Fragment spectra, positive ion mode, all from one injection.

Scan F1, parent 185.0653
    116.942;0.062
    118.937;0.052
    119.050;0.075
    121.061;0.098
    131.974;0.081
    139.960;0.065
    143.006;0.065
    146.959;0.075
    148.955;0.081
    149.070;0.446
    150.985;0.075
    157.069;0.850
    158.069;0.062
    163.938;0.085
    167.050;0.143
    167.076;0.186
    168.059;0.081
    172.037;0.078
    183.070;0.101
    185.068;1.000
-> Ion formula C6H9N4O3+; adduct and structure open. This scan alone may not settle the call. tR 0.4 min.

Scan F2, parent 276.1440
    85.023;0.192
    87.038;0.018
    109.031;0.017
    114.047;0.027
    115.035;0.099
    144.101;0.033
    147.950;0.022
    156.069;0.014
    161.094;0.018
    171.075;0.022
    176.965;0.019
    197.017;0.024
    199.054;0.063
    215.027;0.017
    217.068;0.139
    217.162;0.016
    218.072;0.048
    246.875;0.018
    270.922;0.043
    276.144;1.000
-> Best ion formula, uncertain: C12H22NO6+. tR 0.4 min.

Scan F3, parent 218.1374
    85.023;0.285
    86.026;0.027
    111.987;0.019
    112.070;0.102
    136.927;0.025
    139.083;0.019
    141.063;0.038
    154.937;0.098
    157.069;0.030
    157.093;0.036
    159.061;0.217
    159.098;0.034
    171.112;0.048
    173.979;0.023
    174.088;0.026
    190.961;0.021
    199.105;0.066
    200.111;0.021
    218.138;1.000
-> Best ion formula, uncertain: C10H20NO4+. tR 0.5 min.

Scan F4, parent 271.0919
    98.987;0.030
    114.065;0.023
    122.022;0.109 [C6H4NO2+]
    133.048;0.109 [C5H9O4+]
    134.018;0.025
    139.047;1.000
    140.024;0.026
    140.040;0.025
    140.054;0.029
    141.050;0.030
    166.015;0.032
    169.129;0.026
    179.091;0.026
    223.891;0.025
    224.138;0.036
    227.998;0.039
    251.127;0.025
    252.898;0.026
    256.024;0.026
    262.873;0.023
    271.094;0.158 [C11H15N2O6+ precursor]
-> C11H15N2O6+; most likely C11H14N2O6 as [M+H]+. No structure assigned. This scan alone may not settle the call. tR 0.5 min.
Chance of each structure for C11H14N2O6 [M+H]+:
1 Beta-ribofuranosylpyridin-4-one 3-carboxamide, NC(=O)c1cn(C2OC(CO)C(O)C2O)ccc1=O 13%
NC(=O)c1cccn(C2OC(CO)C(O)C2O)c1=O 5%
none of these 82%

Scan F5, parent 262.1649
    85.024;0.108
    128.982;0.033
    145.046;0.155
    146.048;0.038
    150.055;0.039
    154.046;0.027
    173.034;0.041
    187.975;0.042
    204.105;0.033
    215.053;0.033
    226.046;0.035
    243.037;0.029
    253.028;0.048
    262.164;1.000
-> Ion formula C12H24NO5+; adduct and structure open. This scan alone may not settle the call. tR 0.5 min.

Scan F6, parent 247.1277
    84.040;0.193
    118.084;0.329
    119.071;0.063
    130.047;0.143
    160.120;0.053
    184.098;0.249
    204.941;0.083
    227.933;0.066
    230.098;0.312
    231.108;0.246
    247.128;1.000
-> Ion formula C10H19N2O5+; adduct and structure open. This scan alone may not settle the call. tR 0.6 min.

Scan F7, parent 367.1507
    144.078;0.219
    169.089;0.054
    188.068;0.053 [C11H10NO2+]
    201.099;0.056
    202.085;0.160 [C12H12NO2+]
    217.098;0.053 [C12H13N2O2+]
    230.081;0.247 [C13H12NO3+]
    231.085;0.073
    247.108;0.366 [C13H15N2O3+]
    248.110;0.081
    254.081;0.091 [C15H12NO3+]
    258.111;0.066 [C15H16NO3+]
    271.107;0.076 [C15H15N2O3+ loss of C2H8O4]
    276.122;0.118 [C15H18NO4+ loss of C2H5NO3]
    294.136;0.065
    296.093;0.085 [C17H14NO4+ loss of H9NO3]
    315.115;0.050 [C13H19N2O7+ loss of C4H4]
    332.113;0.114 [C17H18NO6+ loss of H2O + NH3]
    349.144;0.082
    350.125;0.104 [C17H20NO7+ loss of NH3]
    365.134;0.099
    367.150;1.000 [C17H23N2O7+ precursor]
-> Tentatively Tryptophan 2-C-mannoside, NC(Cc1c(C2OC(CO)C(O)C(O)C2O)[nH]c2ccccc12)C(=O)O or a related isomer (C17H22N2O7, [M+H]+). tR 0.6 min.
Chance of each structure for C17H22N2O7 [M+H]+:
Tryptophan 2-C-mannoside, NC(Cc1c(C2OC(CO)C(O)C(O)C2O)[nH]c2ccccc12)C(=O)O 34%
none of these 66%

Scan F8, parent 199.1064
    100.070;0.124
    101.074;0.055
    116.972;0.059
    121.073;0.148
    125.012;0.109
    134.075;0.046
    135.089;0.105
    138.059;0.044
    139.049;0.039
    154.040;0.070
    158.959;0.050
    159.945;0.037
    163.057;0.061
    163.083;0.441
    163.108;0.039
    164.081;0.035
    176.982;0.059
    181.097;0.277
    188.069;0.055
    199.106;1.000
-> Ion formula C9H15N2O3+; adduct and structure open. This scan alone may not settle the call. tR 0.7 min.

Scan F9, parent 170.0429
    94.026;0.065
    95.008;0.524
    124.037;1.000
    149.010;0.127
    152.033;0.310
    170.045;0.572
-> Ion formula C7H8NO4+; adduct and structure open. This scan alone may not settle the call. tR 0.8 min.

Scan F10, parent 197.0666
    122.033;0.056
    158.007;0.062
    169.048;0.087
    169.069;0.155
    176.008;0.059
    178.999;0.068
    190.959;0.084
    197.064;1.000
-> Best ion formula, uncertain: C7H9N4O3+. tR 0.9 min.

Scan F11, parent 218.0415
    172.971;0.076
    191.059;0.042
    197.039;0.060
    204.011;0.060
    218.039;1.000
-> Ion formula C9H9NNaO4+; adduct and structure open. This ion alone may not settle the call. tR 1.0 min.

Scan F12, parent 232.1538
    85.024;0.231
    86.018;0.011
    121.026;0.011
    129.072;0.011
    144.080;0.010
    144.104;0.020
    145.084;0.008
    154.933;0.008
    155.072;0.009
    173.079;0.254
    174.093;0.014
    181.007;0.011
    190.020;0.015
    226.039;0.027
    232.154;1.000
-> Ion formula C11H22NO4+; adduct and structure open. tR 1.0 min.

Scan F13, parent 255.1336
    127.107;0.056
    132.082;0.056 [C9H10N+]
    149.103;0.074
    151.085;0.080 [C8H11N2O+]
    154.945;0.059
    158.095;0.074 [C11H12N+ loss of CH7NO4]
    175.119;0.127
    175.138;0.065
    176.121;0.071
    179.068;0.047 [C10H11O3+ loss of C2H8N2O]
    195.128;0.077
    209.120;0.071
    212.894;0.047
    213.124;0.103 [C10H17N2O3+ loss of C2H2O]
    214.975;0.062
    219.097;0.053
    237.123;0.209 [C12H17N2O3+ loss of H2O]
    237.157;0.047
    255.133;1.000 [C12H19N2O4+ precursor]
-> Tentatively pyrraline, NC(CCCCn1c(C=O)ccc1CO)C(=O)O (C12H18N2O4, [M+H]+). Class: Carboxylic acids and derivatives. This scan alone may not settle the call. tR 1.2 min.
Chance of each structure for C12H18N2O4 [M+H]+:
pyrraline, NC(CCCCn1c(C=O)ccc1CO)C(=O)O 62%
none of these 38%

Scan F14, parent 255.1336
    80.042;0.071
    123.056;0.060 [C6H7N2O+]
    148.109;0.751
    149.116;0.199
    150.089;0.249
    163.123;0.065 [C10H15N2+ loss of C2H4O4]
    165.121;0.055
    175.122;1.000 [C11H15N2+ loss of CH4O4]
    176.100;0.113
    176.123;0.089
    177.106;0.055
    192.100;0.110 [C11H14NO2+ loss of CH5NO2]
    212.990;0.055
    213.924;0.063
    215.008;0.076
    219.109;0.058
    220.113;0.123
    237.090;0.060
    237.123;0.202 [C12H17N2O3+ loss of H2O]
    238.956;0.058
    247.051;0.068
    255.132;0.649 [C12H19N2O4+ precursor]
-> Tentatively pyrraline, NC(CCCCn1c(C=O)ccc1CO)C(=O)O (C12H18N2O4, [M+H]+). Class: Carboxylic acids and derivatives. tR 1.2 min.
Chance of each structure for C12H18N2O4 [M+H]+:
pyrraline, NC(CCCCn1c(C=O)ccc1CO)C(=O)O 62%
NCCCCC(C(=O)O)n1c(C=O)ccc1CO (in silico) 3%
none of these 35%

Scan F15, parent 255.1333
    113.958;0.039
    133.087;0.048
    142.934;0.039
    148.111;0.353 [C10H14N+]
    149.113;0.129
    150.090;0.054 [C9H12NO+]
    175.121;1.000 [C11H15N2+ loss of CH4O4]
    176.101;0.052
    176.124;0.163
    178.104;0.048
    186.913;0.033
    192.938;0.054
    197.131;0.048
    205.056;0.055
    217.984;0.037
    219.115;0.041
    220.099;0.057
    221.095;0.050
    226.116;0.035
    237.124;0.218 [C12H17N2O3+ loss of H2O]
    238.130;0.037
    255.132;0.111 [C12H19N2O4+ precursor]
-> Best ion formula, uncertain: C12H19N2O4+. This ion alone may not settle the call. tR 1.2 min.

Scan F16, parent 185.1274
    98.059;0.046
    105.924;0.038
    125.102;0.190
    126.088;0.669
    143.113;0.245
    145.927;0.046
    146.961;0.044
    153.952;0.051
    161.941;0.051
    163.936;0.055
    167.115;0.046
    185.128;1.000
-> Ion formula C9H17N2O2+; adduct and structure open. This scan alone may not settle the call. Much of the strong signal is not assigned to this ion. tR 1.2 min.

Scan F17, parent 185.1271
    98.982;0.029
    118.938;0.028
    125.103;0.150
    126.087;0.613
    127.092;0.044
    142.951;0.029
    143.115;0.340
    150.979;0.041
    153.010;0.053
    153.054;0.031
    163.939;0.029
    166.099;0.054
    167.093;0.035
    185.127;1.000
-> Ion formula C9H17N2O2+; adduct and structure open. This scan alone may not settle the call. Much of the strong signal is not assigned to this ion. tR 1.2 min.

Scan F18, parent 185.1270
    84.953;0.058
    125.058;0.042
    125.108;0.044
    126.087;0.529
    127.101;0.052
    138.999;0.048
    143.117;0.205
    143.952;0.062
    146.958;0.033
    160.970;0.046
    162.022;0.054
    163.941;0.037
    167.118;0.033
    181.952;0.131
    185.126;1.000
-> Ion formula C9H17N2O2+; adduct and structure open. This scan alone may not settle the call. tR 1.3 min.

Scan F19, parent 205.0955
    114.967;0.071
    118.064;0.104 [C8H8N+ loss of C3H5NO2]
    143.072;0.066
    146.059;0.271 [C9H8NO+ loss of C2H5NO]
    147.057;0.075
    159.090;0.054 [C10H11N2+ tryptophan immonium]
    163.007;0.068
    188.068;1.000 [C11H10NO2+ loss of NH3]
    189.059;0.078
-> [M+H]+ of C11H12N2O2, probably Tryptophan, NC(Cc1c[nH]c2ccccc12)C(=O)O. Class: Indoles and derivatives. tR 1.3 min.
Chance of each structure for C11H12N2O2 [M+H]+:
Tryptophan, NC(Cc1c[nH]c2ccccc12)C(=O)O 81%
none of these 19%

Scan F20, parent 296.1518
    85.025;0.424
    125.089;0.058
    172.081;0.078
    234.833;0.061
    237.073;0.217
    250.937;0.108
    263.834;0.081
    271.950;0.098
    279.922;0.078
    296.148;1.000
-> Best ion formula, uncertain: C15H22NO5+. This scan alone may not settle the call. tR 1.7 min.

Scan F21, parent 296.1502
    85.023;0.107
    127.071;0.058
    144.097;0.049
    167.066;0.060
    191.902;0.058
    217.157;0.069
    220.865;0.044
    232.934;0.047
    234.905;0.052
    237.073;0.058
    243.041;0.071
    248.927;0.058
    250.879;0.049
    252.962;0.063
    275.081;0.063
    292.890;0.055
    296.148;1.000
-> Best ion formula, uncertain: C15H22NO5+. This scan alone may not settle the call. tR 1.7 min.

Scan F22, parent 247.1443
    109.060;0.045
    143.022;0.039
    146.051;0.041
    169.081;0.043
    180.035;0.059
    188.070;1.000 [C11H10NO2+ loss of C3H9N]
    189.073;0.172
    197.010;0.033
    202.032;0.080
    222.977;0.043
    229.014;0.033
    230.138;0.088
-> Best ion formula, uncertain: C14H19N2O2+. tR 1.9 min.

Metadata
Sample origin: Homo sapiens
Instrument: maXis
Clinical group: healthy
Material: urine
Data set: DrugMetabolism
Tags: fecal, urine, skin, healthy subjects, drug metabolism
